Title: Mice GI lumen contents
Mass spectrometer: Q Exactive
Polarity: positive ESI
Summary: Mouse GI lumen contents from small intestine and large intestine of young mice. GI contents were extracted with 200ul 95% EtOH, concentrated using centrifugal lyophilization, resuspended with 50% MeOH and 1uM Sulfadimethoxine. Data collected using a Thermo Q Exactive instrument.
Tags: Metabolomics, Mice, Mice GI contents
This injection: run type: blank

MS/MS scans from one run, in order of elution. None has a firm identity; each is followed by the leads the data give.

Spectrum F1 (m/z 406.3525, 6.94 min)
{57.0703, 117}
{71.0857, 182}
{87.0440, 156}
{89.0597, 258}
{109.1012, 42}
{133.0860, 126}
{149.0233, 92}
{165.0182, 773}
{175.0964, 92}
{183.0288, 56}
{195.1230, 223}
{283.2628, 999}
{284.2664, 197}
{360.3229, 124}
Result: Tentative composition C22H48NO5+. This ion alone may not settle the call.

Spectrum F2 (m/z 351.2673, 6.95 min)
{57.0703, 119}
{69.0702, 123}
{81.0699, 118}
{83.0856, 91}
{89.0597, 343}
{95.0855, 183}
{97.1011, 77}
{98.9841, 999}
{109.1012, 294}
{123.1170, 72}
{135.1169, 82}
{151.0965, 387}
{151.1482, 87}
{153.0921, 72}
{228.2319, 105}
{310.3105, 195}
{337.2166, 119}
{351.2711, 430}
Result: By mass alone: 151.1482 C11H19+, 151.0965 C6H15O4+, 135.1169 C10H15+, 109.1012 C8H13+, 97.1011 C7H13+, 95.0855 C7H11+, 89.0597 C4H9O2+, 83.0856 C6H11+, 81.0699 C6H9+, 69.0702 C5H9+, 57.0703 C4H9+.

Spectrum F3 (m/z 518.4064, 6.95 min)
{57.0703, 166} = C4H9+
{69.0701, 130} = C5H9+
{71.0857, 170} = C5H11+
{81.0700, 201} = C6H9+
{83.0856, 146} = C6H11+
{95.0855, 137} = C7H11+
{97.1011, 193} = C7H13+
{107.0855, 145} = C8H11+
{109.1012, 209} = C8H13+
{125.0962, 330} = C8H13O+
{135.0804, 170} = C9H11O+
{189.1125, 168} = C9H17O4+
{227.1275, 489} = C12H19O4+
{235.1305, 353}
{245.1385, 246} = C12H21O5+
{268.2635, 132} = C17H34NO+
{313.2736, 999} = C19H37O3+
{314.2763, 240}
Result: Tentative composition C28H56NO7+.

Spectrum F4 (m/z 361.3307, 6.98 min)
{57.0703, 999} = C4H9+
{59.0495, 431} = C3H7O+
{69.0701, 72} = C5H9+
{71.0858, 804} = C5H11+
{72.0891, 42}
{85.1012, 596} = C6H13+
{87.0440, 959} = C4H7O2+
{89.0597, 299}
{90.9766, 344}
{97.1011, 51} = C7H13+
{99.1167, 57} = C7H15+
{117.0910, 67} = C6H13O2+
{131.0704, 757} = C6H11O3+
{151.0966, 63} = C6H15O4+
{158.9639, 144}
{163.0751, 46}
{164.0787, 48}
{226.9512, 52}
Result: Likely formula C21H44O4 ([M+H]+, ion C21H45O4+).

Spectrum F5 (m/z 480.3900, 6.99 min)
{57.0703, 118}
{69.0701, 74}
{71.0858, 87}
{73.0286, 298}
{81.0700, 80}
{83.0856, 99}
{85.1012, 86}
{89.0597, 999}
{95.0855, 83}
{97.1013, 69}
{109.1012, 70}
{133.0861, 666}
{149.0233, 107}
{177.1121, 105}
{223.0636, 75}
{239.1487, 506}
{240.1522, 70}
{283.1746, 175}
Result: Candidate ion formulas, none certain: C25H54NO7+ 0.55. If right, neutral C25H50O7, [M+NH4]+. Assuming C25H54NO7+: fragments: 283.1746 C12H27O7+, 239.1487 C10H23O6+, 109.1012 C8H13+, 97.1013 C7H13+, 95.0855 C7H11+, 85.1012 C6H13+, 83.0856 C6H11+, 81.0700 C6H9+, 73.0286 C3H5O2+, 71.0858 C5H11+, 69.0701 C5H9+, 57.0703 C4H9+.

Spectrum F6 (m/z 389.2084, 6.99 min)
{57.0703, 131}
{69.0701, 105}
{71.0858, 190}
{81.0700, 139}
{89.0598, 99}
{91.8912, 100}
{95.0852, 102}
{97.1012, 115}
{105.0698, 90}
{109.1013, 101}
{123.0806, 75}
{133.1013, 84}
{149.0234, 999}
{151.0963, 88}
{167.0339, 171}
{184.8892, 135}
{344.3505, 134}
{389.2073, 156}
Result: By mass alone: 151.0963 C6H15O4+, 133.1013 C10H13+, 123.0806 C8H11O+, 109.1013 C8H13+, 105.0698 C8H9+, 97.1012 C7H13+, 95.0852 C7H11+, 89.0598 C4H9O2+, 81.0700 C6H9+, 71.0858 C5H11+, 69.0701 C5H9+, 57.0703 C4H9+. Candidate ion formulas, none certain: C19H34O6P+ 0.20.

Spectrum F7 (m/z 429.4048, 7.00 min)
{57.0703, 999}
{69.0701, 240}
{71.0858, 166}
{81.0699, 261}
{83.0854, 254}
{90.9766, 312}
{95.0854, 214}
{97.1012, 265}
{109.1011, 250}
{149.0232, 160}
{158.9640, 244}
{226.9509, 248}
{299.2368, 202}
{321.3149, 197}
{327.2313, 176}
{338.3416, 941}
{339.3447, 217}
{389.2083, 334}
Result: Neutral losses: C3H9NO2 to 338.3416. By mass alone: 109.1011 C8H13+, 97.1012 C7H13+, 95.0854 C7H11+, 83.0854 C6H11+, 81.0699 C6H9+, 71.0858 C5H11+, 69.0701 C5H9+, 57.0703 C4H9+.

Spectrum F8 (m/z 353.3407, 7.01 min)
{57.0703, 506} = C4H9+
{61.0108, 390}
{69.0701, 999} = C5H9+
{71.0857, 384} = C5H11+
{75.0262, 377}
{77.0055, 474}
{81.0699, 732} = C6H9+
{83.0856, 751} = C6H11+
{95.0158, 517}
{95.0855, 921} = C7H11+
{97.1011, 616} = C7H13+
{109.1012, 975} = C8H13+
{111.1169, 448} = C8H15+
{117.0730, 728}
{123.1169, 773}
{131.0889, 495}
{137.1326, 314} = C10H17+
{331.3030, 322}
Result: Likely formula C23H44O2 ([M+H]+, ion C23H45O2+).

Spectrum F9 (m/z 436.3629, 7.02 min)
{57.0703, 74} = C4H9+
{69.0701, 65} = C5H9+
{71.0858, 97} = C5H11+
{73.0286, 550} = C3H5O2+
{89.0597, 999}
{95.0854, 61} = C7H11+
{97.1011, 49} = C7H13+
{107.0703, 62} = C4H11O3+
{109.1013, 82} = C8H13+
{123.1169, 54}
{133.0860, 580}
{149.0231, 59}
{151.0964, 90} = C6H15O4+
{177.1122, 89}
{195.1229, 763} = C8H19O5+
{196.1263, 73}
{223.1172, 156} = C9H19O6+
{239.1486, 238} = C10H23O6+ (C13H27N lost)
Result: Likely formula C23H46O6 ([M+NH4]+, ion C23H50NO6+). Likely class: Carboxylic acids and derivatives.
Structure candidates for C23H46O6 [M+NH4]+, most likely first: CCCCCCCCCCCCCCOCCOCCOCCOCCOC=O (in silico) (0.21) | none of these (0.79)

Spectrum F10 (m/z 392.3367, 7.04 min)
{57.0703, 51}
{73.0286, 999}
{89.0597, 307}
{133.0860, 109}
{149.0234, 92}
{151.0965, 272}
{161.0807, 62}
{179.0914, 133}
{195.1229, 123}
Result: Candidate ion formulas, none certain: C21H46NO5+ 0.81. If right, neutral C21H42O5, [M+NH4]+. Assuming C21H46NO5+: fragments: 195.1229 C8H19O5+, 179.0914 C7H15O5+, 161.0807 C7H13O4+, 151.0965 C6H15O4+, 73.0286 C3H5O2+, 57.0703 C4H9+.

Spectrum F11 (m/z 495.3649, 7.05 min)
{57.0703, 82} = C4H9+
{71.0857, 74} = C5H11+
{81.0700, 83} = C6H9+
{85.0648, 61} = C5H9O+
{87.0440, 346} = C4H7O2+
{89.0597, 999}
{95.0855, 75} = C7H11+
{105.0699, 70} = C8H9+
{109.1013, 90} = C8H13+
{133.0860, 565}
{147.1169, 70} = C11H15+
{149.0961, 61} = C10H13O+
{151.1116, 69} = C10H15O+
{175.1120, 62} = C12H15O+
{177.1121, 102}
{193.1224, 123} = C12H17O2+
{283.1748, 448}
{495.3647, 252} = C27H52NaO6+ (precursor)
Result: Tentative composition C27H52NaO6+.

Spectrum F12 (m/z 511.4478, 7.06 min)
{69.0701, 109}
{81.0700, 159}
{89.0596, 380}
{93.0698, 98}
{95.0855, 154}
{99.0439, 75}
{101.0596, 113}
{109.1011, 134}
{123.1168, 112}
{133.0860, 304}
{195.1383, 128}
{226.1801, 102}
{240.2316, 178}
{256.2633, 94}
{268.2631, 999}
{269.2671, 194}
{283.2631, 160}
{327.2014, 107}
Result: By mass alone: 133.0860 C6H13O3+, 109.1011 C8H13+, 101.0596 C5H9O2+, 99.0439 C5H7O2+, 95.0855 C7H11+, 93.0698 C7H9+, 89.0596 C4H9O2+, 81.0700 C6H9+, 69.0701 C5H9+.

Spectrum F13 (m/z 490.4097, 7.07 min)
{57.0703, 385} = C4H9+
{67.0545, 174} = C5H7+
{69.0701, 170} = C5H9+
{71.0857, 227} = C5H11+
{79.0543, 171} = C6H7+
{81.0699, 217} = C6H9+
{83.0856, 209} = C6H11+
{85.1011, 215} = C6H13+
{89.0596, 212}
{95.0854, 261} = C7H11+
{97.1010, 394} = C7H13+
{107.0856, 171} = C8H11+
{109.1013, 270} = C8H13+
{125.0959, 313} = C8H13O+
{217.1430, 353} = C11H21O4+
{235.1301, 999}
{313.2735, 488} = C19H37O3+ (C8H19NO3 lost)
{455.3728, 416} = C27H51O5+ (H2O + NH3 lost)
Result: Ion formula C27H56NO6+; adduct and structure open. Likely class: Glycerolipids.

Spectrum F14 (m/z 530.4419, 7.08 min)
{57.0703, 123} = C4H9+
{81.0700, 320} = C6H9+
{85.0648, 201} = C5H9O+
{89.0596, 108}
{95.0854, 114} = C7H11+
{105.0699, 118} = C8H9+
{107.0854, 130} = C8H11+
{109.1013, 100} = C8H13+
{113.0597, 105} = C6H9O2+
{119.0855, 128} = C9H11+
{123.0803, 131} = C8H11O+
{135.0806, 111} = C9H11O+
{147.1168, 170} = C11H15+
{149.0960, 264} = C10H13O+
{151.1118, 103} = C10H15O+
{175.1118, 309} = C12H15O+
{193.1225, 999} = C12H17O2+
{194.1257, 138}
Result: Likely formula C30H56O6 ([M+NH4]+, ion C30H60NO6+).

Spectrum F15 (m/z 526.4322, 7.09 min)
{57.0703, 123} = C4H9+
{69.0702, 64} = C5H9+
{71.0857, 87} = C5H11+
{81.0699, 97} = C6H9+
{87.0440, 73} = C4H7O2+
{89.0597, 999}
{91.8904, 55}
{95.0855, 111} = C7H11+
{97.1012, 69} = C7H13+
{101.0597, 55} = C5H9O2+
{109.1012, 155} = C8H13+
{121.1013, 58}
{133.0860, 569}
{177.1124, 100}
{193.1221, 54} = C12H17O2+
{209.1173, 63} = C12H17O3+
{283.2625, 108} = C18H35O2+
{327.2012, 235} = C14H31O8+ (C13H29N lost)
Result: Likely formula C27H56O8 ([M+NH4]+, ion C27H60NO8+).
Structure candidates for C27H56O8 [M+NH4]+, most likely first: CCCCCCCCCCCCCOCCOCCOCCOCCOCCOCCOCCO (0.31) | CC(C)CCCCCCCCCCOCCOCCOCCOCCOCCOCCOCCO (0.06) | none of these (0.63)

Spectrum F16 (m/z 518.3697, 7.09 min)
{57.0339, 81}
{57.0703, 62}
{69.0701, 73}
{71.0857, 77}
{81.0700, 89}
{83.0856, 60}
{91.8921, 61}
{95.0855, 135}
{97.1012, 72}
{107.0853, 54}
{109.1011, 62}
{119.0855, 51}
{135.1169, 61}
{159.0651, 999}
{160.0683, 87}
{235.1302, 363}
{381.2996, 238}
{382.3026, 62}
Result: By mass alone: 159.0651 C7H11O4+, 135.1169 C10H15+, 119.0855 C9H11+, 109.1011 C8H13+, 107.0853 C8H11+, 97.1012 C7H13+, 95.0855 C7H11+, 83.0856 C6H11+, 81.0700 C6H9+, 71.0857 C5H11+, 69.0701 C5H9+, 57.0703 C4H9+, 57.0339 C3H5O+.

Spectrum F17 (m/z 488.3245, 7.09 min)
{57.0703, 343} = C4H9+
{71.0858, 254} = C5H11+
{81.0700, 86} = C6H9+
{83.0855, 72} = C6H11+
{85.1012, 158} = C6H13+
{89.0597, 999} = C4H9O2+
{91.8916, 77}
{95.0855, 178} = C7H11+
{97.1011, 92} = C7H13+
{101.0598, 82} = C5H9O2+
{107.0705, 85} = C4H11O3+
{109.1013, 82} = C8H13+
{133.0861, 374} = C6H13O3+
{177.1122, 113} = C8H17O4+
{195.1230, 242} = C8H19O5+
{377.1877, 124}
{391.3413, 552} = C22H47O5+ (H3NO3S lost)
{392.3457, 196}
Result: Tentatively CCCCCCCCCCCCCCOCCOCCOCCOCCOS(=O)(=O)O or a related isomer (C22H46O8S, [M+NH4]+). Likely class: Organic sulfuric acids and derivatives.
Structure candidates for C22H46O8S [M+NH4]+, most likely first: CCCCCCCCCCCCCCOCCOCCOCCOCCOS(=O)(=O)O (0.61) | none of these (0.39)

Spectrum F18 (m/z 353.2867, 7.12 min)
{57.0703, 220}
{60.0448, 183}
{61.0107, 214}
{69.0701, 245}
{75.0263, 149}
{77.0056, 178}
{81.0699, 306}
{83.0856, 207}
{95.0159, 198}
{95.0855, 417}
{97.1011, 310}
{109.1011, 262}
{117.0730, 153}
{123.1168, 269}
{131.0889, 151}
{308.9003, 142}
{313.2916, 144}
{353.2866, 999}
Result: By mass alone: 109.1011 C8H13+, 97.1011 C7H13+, 95.0855 C7H11+, 83.0856 C6H11+, 81.0699 C6H9+, 69.0701 C5H9+, 60.0448 C2H6NO+, 57.0703 C4H9+.

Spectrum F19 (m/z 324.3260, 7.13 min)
{60.0448, 354} = C2H6NO+
{64.0160, 92}
{69.0701, 158} = C5H9+
{71.0857, 132} = C5H11+
{83.0855, 122} = C6H11+
{85.1013, 106} = C6H13+
{91.8909, 127}
{95.0854, 121} = C7H11+
{97.1011, 116} = C7H13+
{111.1170, 90} = C8H15+
{193.8814, 72}
{233.8991, 83}
{242.2476, 664} = C15H32NO+ (C6H10 lost)
{243.2513, 144}
{245.8555, 72}
{261.8947, 197}
{284.2949, 510} = C18H38NO+ (C3H4 lost)
{324.3254, 999} = C21H42NO+ (precursor)
Result: Tentative composition C21H42NO+.

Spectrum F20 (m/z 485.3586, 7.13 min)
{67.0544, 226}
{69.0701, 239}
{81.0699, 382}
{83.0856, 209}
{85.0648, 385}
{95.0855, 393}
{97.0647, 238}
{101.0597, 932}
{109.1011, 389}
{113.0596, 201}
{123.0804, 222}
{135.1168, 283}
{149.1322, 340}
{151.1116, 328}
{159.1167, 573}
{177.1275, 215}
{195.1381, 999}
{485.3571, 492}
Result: By mass alone: 159.1167 C12H15+, 151.1116 C10H15O+, 149.1322 C11H17+, 135.1168 C10H15+, 123.0804 C8H11O+, 113.0596 C6H9O2+, 109.1011 C8H13+, 101.0597 C5H9O2+, 97.0647 C6H9O+, 95.0855 C7H11+, 85.0648 C5H9O+, 83.0856 C6H11+, 81.0699 C6H9+, 69.0701 C5H9+, 67.0544 C5H7+.

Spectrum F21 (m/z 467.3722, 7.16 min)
{57.0703, 301} = C4H9+
{69.0702, 258} = C5H9+
{71.0858, 215} = C5H11+
{81.0699, 488} = C6H9+
{85.0648, 481} = C5H9O+
{89.0596, 999}
{95.0855, 370} = C7H11+
{107.0853, 317} = C8H11+
{109.1013, 257} = C8H13+
{119.0859, 231} = C9H11+
{123.0806, 237} = C8H11O+
{133.0859, 572}
{147.1169, 405} = C11H15+
{149.0961, 409} = C10H13O+
{151.1120, 278} = C10H15O+
{175.1116, 437} = C12H15O+
{193.1224, 877} = C12H17O2+
{283.1744, 443}
Result: Tentative composition C28H51O5+.

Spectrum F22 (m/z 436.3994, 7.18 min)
{57.0339, 49} = C3H5O+
{57.0703, 999} = C4H9+
{59.0495, 516} = C3H7O+
{69.0701, 49} = C5H9+
{71.0857, 949} = C5H11+
{72.0891, 51}
{83.0855, 45} = C6H11+
{85.1012, 651} = C6H13+
{89.0596, 258}
{97.1011, 43} = C7H13+
{99.1168, 84} = C7H15+
{111.1168, 43} = C8H15+
{117.0910, 186} = C6H13O2+
{133.0860, 135}
{227.2367, 68} = C15H31O+
{239.1485, 141}
{285.2783, 68}
{419.3720, 46} = C24H51O5+ (NH3 lost)
Result: Tentatively CCCCCCCCCCCCOCC(C)OCC(C)OCC(C)OCC(C)O or a related isomer (C24H50O5, [M+NH4]+). Likely class: Organooxygen compounds.
Structure candidates for C24H50O5 [M+NH4]+, most likely first: CCCCCCCCCCCCOCC(C)OCC(C)OCC(C)OCC(C)O (0.56) | 2-[2-[2-(2-dodecoxypropoxy)propoxy]propoxy]propan-1-ol, CCCCCCCCCCCCOC(C)COC(C)COC(C)COC(C)CO (0.21) | none of these (0.23)

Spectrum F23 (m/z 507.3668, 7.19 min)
{57.0703, 69} = C4H9+
{71.0858, 94} = C5H11+
{81.0629, 52}
{89.0596, 114}
{90.9765, 99}
{91.8914, 180}
{95.0855, 96} = C7H11+
{97.0649, 62} = C6H9O+
{97.1010, 73} = C7H13+
{99.0437, 69} = C5H7O2+
{135.1163, 77} = C10H15+
{223.1305, 124} = C11H20NaO3+
{307.0229, 61}
{507.3669, 999} = C28H52NaO6+ (precursor)
Result: Likely formula C28H52O6 ([M+Na]+, ion C28H52NaO6+). This ion alone may not settle the call.

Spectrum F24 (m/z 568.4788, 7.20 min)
{57.0703, 166} = C4H9+
{69.0701, 180} = C5H9+
{71.0857, 150} = C5H11+
{81.0699, 284} = C6H9+
{85.0648, 121} = C5H9O+
{89.0596, 999}
{95.0855, 122} = C7H11+
{107.0854, 167} = C8H11+
{109.1011, 213} = C8H13+
{123.0803, 137} = C8H11O+
{133.0860, 542}
{133.1012, 193} = C10H13+
{135.1169, 115} = C10H15+
{151.1117, 210} = C10H15O+
{193.1223, 147} = C12H17O2+
{311.2939, 136} = C20H39O2+
{312.2980, 173}
{371.2264, 120}
Result: Tentative composition C30H66NO8+. This spectrum alone may not be enough to confirm it.
Structure candidates for C30H62O8 [M+NH4]+, most likely first: CCCCCCCCCCCCCCCCOCCOCCOCCOCCOCCOCCOCCO (0.34) | none of these (0.66)

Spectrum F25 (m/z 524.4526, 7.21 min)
{57.0703, 210} = C4H9+
{69.0701, 50} = C5H9+
{71.0857, 202} = C5H11+
{73.0649, 58} = C4H9O+
{81.0699, 48} = C6H9+
{83.0856, 60} = C6H11+
{85.1011, 111} = C6H13+
{89.0597, 999}
{97.1011, 65} = C7H13+
{107.0854, 42} = C8H11+
{109.1012, 46} = C8H13+
{133.0860, 497}
{177.1120, 142}
{193.1219, 42} = C12H17O2+
{311.2933, 50}
{312.2972, 51}
{327.2000, 55}
Result: Tentatively CCCCCCCCCCCCCCCCOCCOCCOCCOCCOCCOCCO or a related isomer (C28H58O7, [M+NH4]+). Likely class: Organooxygen compounds.
Structure candidates for C28H58O7 [M+NH4]+, most likely first: CCCCCCCCCCCCCCCCOCCOCCOCCOCCOCCOCCO (0.64) | none of these (0.36)
